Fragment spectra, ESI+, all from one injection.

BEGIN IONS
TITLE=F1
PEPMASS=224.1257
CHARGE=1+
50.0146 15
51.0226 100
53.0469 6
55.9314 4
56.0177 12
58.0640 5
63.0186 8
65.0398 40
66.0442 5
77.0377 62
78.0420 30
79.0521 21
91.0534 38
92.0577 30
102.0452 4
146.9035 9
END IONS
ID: The ion is C12H18NO3+. A better scan would help confirm this. (p = 0.92). Observed at 0.1 min.

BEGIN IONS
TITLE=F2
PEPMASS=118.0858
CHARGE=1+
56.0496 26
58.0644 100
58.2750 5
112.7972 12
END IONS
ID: Losses from the precursor: C2H4O2 to 58.0644. The ion is C5H12NO2+. (p = 0.90). Observed at 0.2 min.

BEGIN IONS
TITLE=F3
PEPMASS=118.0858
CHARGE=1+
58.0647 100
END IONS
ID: Losses from the precursor: C2H4O2 to 58.0647. The ion is C5H12NO2+. A better scan would help confirm this. (p = 0.96). Observed at 0.2 min.

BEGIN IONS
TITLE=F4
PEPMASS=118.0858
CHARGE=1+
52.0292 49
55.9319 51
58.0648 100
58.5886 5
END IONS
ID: Losses from the precursor: C2H4O2 to 58.0648. The ion is C5H12NO2+. (p = 0.96). Observed at 0.3 min.

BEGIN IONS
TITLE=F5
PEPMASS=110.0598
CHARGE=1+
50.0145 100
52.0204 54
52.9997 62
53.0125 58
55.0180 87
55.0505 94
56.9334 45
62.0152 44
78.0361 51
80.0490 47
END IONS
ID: Losses from the precursor: CH2O to 80.0490. Tentatively 3-pyridinemethanol, OCc1cccnc1 (C6H7NO, [M+H]+). Some main peaks are unassigned, so the spectrum may be mixed. Observed at 0.4 min.

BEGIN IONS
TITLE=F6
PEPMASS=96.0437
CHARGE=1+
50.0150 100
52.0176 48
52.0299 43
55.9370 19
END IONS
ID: C5H6NO+; most likely C5H5NO as [M+H]+. No structure assigned. (p = 0.83). Observed at 0.4 min.
Ranked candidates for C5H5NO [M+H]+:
2-Pyridone, O=c1cccc[nH]1 0.43
pyran-4-imine, N=c1ccocc1 0.17
3-hydroxypyridine, Oc1cccnc1 0.07
4-Pyridinol, O=c1cc[nH]cc1 0.07
not listed 0.26

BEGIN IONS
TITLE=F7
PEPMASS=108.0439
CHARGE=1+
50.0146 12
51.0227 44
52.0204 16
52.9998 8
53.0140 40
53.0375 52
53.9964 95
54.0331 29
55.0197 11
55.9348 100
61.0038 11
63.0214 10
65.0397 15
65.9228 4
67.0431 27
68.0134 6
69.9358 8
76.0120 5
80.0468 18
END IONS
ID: C6H6NO+; most likely C6H5NO as [M+H]+. No structure assigned. A better scan would help confirm this. (p = 0.88). Observed at 0.4 min.

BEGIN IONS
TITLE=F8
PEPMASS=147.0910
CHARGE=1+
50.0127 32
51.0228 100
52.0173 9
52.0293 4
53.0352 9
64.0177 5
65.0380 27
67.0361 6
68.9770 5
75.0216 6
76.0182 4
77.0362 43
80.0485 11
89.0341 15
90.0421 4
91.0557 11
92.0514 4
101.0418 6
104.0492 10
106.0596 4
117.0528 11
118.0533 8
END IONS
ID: Assigned ions: 104.0492 C7H6N+, 80.0485 C5H6N+, 65.0380 C5H5+, 64.0177 C4H2N+, 51.0228 C4H3+. Likely Dimethylbenzimidazole, Cc1cc2nc[nH]c2cc1C (C9H10N2, [M+H]+). (p = 0.70). Observed at 0.7 min.
Ranked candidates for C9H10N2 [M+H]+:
Dimethylbenzimidazole, Cc1cc2nc[nH]c2cc1C 0.70
not listed 0.30

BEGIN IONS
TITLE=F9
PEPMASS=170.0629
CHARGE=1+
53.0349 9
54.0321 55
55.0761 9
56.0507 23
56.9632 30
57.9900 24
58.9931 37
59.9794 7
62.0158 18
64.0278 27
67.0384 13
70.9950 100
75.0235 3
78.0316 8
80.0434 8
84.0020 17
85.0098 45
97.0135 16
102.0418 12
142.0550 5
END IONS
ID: Main product ions: 85.0098 C4H5S+, 70.9950 C3H3S+, 56.0507 C3H6N+, 54.0321 C3H4N+. Tentative composition C8H12NOS+. (p = 0.65). Observed at 0.7 min.
Ranked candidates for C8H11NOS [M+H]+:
3-(2-methylfuran-3-yl)sulfanylazetidine, Cc1occc1SC1CNC1 0.12
3,3-dimethyl-2,4-dihydrothieno[3,4-b][1,4]oxazine, CC1(C)COc2cscc2N1 0.06
3-(3-methylthiophen-2-yl)oxyazetidine, Cc1ccsc1OC1CNC1 0.03
N-(5-ethylthiophen-3-yl)oxyethanimine, CC=NOc1csc(CC)c1 0.03
not listed 0.76

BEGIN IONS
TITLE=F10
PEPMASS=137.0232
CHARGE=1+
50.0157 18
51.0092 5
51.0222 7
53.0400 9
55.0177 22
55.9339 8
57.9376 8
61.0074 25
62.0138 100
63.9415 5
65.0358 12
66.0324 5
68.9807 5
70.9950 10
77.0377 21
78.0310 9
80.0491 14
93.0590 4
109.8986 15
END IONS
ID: Fragment formulas: 55.0177 C3H3O+, 53.0400 C4H5+. C7H5O3+; most likely C7H4O3 as [M+H]+. No structure assigned. (p = 0.76). Observed at 0.7 min.
Ranked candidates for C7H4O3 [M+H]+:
2,5-dihydroxybicyclo[4.1.0]hepta-1,3,5-trien-7-one, O=c1c2c(O)ccc(O)c12 0.22
2,3-dihydroxybicyclo[4.1.0]hepta-1(6),2,4-trien-7-one, O=c1c2ccc(O)c(O)c12 0.09
5,6-dioxocyclohexa-1,3-diene-1-carbaldehyde, O=CC1=CC=CC(=O)C1=O 0.09
O=Cc1ccc(O)c2c1O2 0.06
not listed 0.54

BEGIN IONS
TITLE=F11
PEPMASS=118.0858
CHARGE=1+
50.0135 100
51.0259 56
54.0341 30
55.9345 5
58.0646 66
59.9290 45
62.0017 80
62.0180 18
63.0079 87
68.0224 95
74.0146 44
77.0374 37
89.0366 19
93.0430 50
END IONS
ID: Losses from the precursor: C2H4O2 to 58.0646. Tentative composition C5H12NO2+. Some main peaks are unassigned, so the spectrum may be mixed. Observed at 0.7 min.

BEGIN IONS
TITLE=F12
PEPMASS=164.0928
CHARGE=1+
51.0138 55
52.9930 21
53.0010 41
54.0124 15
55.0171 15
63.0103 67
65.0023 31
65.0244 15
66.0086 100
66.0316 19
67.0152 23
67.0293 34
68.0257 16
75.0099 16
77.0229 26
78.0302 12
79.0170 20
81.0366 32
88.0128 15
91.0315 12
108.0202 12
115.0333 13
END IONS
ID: Tentative composition C7H10N5+. A better scan would help confirm this. (p = 0.72). Observed at 0.8 min.

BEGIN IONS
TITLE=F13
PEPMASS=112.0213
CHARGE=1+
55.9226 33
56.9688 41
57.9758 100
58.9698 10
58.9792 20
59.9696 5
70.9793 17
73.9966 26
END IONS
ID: Reads as inorganic or metal-containing ion. A better scan would help confirm this. (p = 0.77). Observed at 0.8 min.

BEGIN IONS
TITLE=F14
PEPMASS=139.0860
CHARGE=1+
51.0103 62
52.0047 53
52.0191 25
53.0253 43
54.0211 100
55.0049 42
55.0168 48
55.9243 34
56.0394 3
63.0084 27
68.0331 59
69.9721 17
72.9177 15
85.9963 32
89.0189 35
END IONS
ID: Main product ions: 55.0168 C3H3O+, 52.0191 C3H2N+. Tentative composition C7H11N2O+. (p = 0.63). Observed at 0.8 min.

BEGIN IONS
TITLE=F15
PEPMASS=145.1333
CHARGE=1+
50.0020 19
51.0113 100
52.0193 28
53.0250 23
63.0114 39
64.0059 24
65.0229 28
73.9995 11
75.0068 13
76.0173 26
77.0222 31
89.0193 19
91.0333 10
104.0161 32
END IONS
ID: Tentative composition C7H17N2O+. Observed at 0.9 min.

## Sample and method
Sample origin: Antarctic bacteria
Instrument: Agilent QTOF
Run details: medium: YES; treatment: lipopolysaccharide (LPS)
Study: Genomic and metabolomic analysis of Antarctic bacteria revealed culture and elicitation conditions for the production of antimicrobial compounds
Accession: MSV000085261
